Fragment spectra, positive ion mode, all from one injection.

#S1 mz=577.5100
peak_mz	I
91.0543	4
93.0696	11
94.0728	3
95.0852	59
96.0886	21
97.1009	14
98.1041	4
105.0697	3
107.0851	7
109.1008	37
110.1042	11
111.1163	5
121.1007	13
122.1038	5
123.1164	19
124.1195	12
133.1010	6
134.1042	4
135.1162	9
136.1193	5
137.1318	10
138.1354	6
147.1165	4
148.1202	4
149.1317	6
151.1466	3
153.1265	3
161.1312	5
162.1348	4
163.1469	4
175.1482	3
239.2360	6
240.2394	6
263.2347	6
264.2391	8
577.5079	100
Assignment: Fragments with one fitting formula: 163.1469 C12H19+, 161.1312 C12H17+, 149.1317 C11H17+, 147.1165 C11H15+, 137.1318 C10H17+, 135.1162 C10H15+, 133.1010 C10H13+, 123.1164 C9H15+, 121.1007 C9H13+, 111.1163 C8H15+, 109.1008 C8H13+, 107.0851 C8H11+, 105.0697 C8H9+, 97.1009 C7H13+, 95.0852 C7H11+, 93.0696 C7H9+, 91.0543 C7H7+. Eluted at 39.4 min.

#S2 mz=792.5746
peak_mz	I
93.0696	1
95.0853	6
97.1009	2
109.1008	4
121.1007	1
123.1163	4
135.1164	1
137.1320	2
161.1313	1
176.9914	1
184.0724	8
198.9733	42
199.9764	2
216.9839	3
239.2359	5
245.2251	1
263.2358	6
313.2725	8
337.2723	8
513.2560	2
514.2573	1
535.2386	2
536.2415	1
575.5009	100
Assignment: Best ion formula, uncertain: C42H83NO10P+. Eluted at 39.3 min.
Assigned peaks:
95.0853 = C7H11+
109.1008 = C8H13+
123.1163 = C9H15+
184.0724 = C5H15NO4P+
239.2359 = C16H31O+
263.2358 = C18H31O+
313.2725 = C19H37O3+
337.2723 = C21H37O3+
575.5009 = C37H67O4+

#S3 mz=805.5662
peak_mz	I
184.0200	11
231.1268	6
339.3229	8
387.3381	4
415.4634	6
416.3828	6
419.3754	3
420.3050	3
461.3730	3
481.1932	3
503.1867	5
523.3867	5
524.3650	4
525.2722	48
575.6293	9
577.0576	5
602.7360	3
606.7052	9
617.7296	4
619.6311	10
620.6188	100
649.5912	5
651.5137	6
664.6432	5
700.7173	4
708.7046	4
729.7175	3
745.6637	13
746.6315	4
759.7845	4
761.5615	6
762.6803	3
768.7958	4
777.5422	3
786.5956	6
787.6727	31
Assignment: A weak lead: PS 36:2, C42H78NO10P, [M+NH4]+. Eluted at 38.5 min.

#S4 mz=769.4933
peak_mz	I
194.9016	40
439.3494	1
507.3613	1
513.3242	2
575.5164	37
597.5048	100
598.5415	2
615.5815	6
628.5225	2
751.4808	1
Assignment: C40H75NaO10P+; most likely C40H75O10P as [M+Na]+. No structure assigned. Likely class: Glycerophospholipids. This scan alone may not settle the call. Eluted at 38.3 min.

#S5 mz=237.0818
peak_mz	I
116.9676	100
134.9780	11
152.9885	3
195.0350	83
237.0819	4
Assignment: Probably not a sample metabolite as such: calcium adduct ion, CaC8H21O3S+. Eluted at 38.4 min.

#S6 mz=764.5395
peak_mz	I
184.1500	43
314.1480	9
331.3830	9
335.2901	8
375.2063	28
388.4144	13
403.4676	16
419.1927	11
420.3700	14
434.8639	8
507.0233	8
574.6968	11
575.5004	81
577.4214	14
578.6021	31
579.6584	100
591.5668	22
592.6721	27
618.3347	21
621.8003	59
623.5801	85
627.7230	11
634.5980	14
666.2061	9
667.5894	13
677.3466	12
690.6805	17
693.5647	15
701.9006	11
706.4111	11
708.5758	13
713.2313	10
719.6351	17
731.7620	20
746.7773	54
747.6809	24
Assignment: Best ion formula, uncertain: C40H79NO10P+. Some main peaks are unassigned, so the spectrum may be mixed. Eluted at 39.2 min.

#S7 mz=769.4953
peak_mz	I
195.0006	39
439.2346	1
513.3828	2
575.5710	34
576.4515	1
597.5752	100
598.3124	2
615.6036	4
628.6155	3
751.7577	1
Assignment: Best ion formula, uncertain: C40H75NaO10P+. Some main peaks are unassigned, so the spectrum may be mixed. Eluted at 39.4 min.

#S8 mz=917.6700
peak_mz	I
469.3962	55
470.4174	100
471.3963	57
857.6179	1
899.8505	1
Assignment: Best ion formula, uncertain: C53H94N2O8P+. Eluted at 39.1 min.
Assigned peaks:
470.4174 = C28H56NO4+

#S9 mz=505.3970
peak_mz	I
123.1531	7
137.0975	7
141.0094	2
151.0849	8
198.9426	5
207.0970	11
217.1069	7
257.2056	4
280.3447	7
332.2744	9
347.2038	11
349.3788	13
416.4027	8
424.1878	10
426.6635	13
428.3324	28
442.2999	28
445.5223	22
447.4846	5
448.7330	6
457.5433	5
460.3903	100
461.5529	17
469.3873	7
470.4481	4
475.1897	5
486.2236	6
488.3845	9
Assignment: Best ion formula, uncertain: C30H53N2O4+. This ion alone may not settle the call. Eluted at 38.7 min.

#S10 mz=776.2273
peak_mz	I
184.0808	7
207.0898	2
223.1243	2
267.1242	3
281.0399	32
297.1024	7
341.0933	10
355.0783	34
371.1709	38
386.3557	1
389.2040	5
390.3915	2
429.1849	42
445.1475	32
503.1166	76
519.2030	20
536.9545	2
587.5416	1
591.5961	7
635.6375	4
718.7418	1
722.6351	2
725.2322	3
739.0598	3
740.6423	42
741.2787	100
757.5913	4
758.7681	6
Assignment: Likely siloxane background ion. This scan alone may not settle the call. Eluted at 39.0 min.

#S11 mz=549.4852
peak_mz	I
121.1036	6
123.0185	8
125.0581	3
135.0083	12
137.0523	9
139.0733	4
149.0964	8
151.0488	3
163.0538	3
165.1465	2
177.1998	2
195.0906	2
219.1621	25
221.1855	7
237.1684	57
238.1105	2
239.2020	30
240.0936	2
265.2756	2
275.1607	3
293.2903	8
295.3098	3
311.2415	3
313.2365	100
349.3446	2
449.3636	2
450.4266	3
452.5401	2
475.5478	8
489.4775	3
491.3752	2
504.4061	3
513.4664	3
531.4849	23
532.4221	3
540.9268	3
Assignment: Composition C35H65O4+; not identified further. This scan alone may not settle the call. Eluted at 38.6 min.

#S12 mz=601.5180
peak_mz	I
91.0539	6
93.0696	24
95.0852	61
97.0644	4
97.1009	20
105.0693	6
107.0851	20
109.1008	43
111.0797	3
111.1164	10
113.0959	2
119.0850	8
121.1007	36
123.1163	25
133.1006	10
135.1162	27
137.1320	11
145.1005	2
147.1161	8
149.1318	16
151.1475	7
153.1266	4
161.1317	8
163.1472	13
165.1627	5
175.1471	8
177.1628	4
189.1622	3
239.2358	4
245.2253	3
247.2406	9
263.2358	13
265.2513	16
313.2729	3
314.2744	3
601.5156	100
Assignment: C39H69O4+; most likely C39H70O5 as [M+H-H2O]+. No structure assigned. Eluted at 39.3 min.
Assigned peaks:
91.0539 = C7H7+
93.0696 = C7H9+
95.0852 = C7H11+
97.0644 = C6H9O+
97.1009 = C7H13+
105.0693 = C8H9+
107.0851 = C8H11+
109.1008 = C8H13+
111.0797 = C7H11O+
111.1164 = C8H15+
119.0850 = C9H11+
121.1007 = C9H13+
123.1163 = C9H15+
133.1006 = C10H13+
135.1162 = C10H15+
137.1320 = C10H17+
147.1161 = C11H15+
149.1318 = C11H17+
151.1475 = C11H19+
153.1266 = C10H17O+
161.1317 = C12H17+
163.1472 = C12H19+
165.1627 = C12H21+
175.1471 = C13H19+
177.1628 = C13H21+
189.1622 = C14H21+
239.2358 = C16H31O+
245.2253 = C18H29+
247.2406 = C18H31+
263.2358 = C18H31O+
265.2513 = C18H33O+
313.2729 = C19H37O3+
601.5156 = C39H69O4+ precursor

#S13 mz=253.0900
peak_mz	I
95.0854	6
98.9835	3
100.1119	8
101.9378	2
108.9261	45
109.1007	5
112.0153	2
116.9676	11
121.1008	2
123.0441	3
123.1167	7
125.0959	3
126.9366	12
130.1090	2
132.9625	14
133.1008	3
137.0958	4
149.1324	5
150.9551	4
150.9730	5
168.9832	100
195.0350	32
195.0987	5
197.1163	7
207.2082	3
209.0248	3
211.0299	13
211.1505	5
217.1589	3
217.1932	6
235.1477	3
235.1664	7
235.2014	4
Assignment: Fragments with one fitting formula: 149.1324 C11H17+, 123.1167 C9H15+, 95.0854 C7H11+. Eluted at 38.7 min.

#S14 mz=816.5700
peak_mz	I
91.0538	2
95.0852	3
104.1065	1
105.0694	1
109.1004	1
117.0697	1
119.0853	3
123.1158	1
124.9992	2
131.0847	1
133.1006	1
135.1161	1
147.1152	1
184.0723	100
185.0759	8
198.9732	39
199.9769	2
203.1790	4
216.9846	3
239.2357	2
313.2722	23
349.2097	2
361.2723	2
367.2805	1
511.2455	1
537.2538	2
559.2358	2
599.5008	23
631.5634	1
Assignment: Best ion formula, uncertain: C44H83NO10P+. This spectrum alone may not be enough to confirm it. Eluted at 38.8 min.
Assigned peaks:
184.0723 = C5H15NO4P+
313.2722 = C19H37O3+
599.5008 = C39H67O4+

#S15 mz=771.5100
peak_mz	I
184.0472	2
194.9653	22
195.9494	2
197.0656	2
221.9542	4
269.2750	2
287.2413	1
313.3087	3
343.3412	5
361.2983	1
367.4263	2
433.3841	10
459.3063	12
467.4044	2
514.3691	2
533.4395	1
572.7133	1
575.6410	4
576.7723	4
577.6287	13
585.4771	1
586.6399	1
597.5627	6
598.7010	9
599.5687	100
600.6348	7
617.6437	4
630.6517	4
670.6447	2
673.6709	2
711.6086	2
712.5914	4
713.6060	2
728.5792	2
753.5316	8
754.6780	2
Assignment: Best ion formula, uncertain: C42H76O10P+. Eluted at 38.8 min.
Assigned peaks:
459.3063 = C21H48O8P+

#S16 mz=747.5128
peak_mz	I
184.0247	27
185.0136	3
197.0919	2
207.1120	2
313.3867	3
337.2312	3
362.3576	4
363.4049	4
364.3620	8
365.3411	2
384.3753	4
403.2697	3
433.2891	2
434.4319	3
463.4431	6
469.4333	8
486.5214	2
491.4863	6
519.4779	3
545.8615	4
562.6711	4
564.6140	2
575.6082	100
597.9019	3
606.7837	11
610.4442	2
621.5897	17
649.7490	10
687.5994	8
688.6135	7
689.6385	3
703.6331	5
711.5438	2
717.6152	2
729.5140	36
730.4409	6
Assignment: Best ion formula, uncertain: C40H76O10P+. This ion alone may not settle the call. Some main peaks are unassigned, so the spectrum may be mixed. Eluted at 39.2 min.

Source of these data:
Organism: Mus musculus
Mass spectrometer: LTQ Orbitrap Velos
Preparation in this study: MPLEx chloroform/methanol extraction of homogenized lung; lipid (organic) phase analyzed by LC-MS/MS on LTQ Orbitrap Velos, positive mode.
Material: lung
Time: 1 days
Method: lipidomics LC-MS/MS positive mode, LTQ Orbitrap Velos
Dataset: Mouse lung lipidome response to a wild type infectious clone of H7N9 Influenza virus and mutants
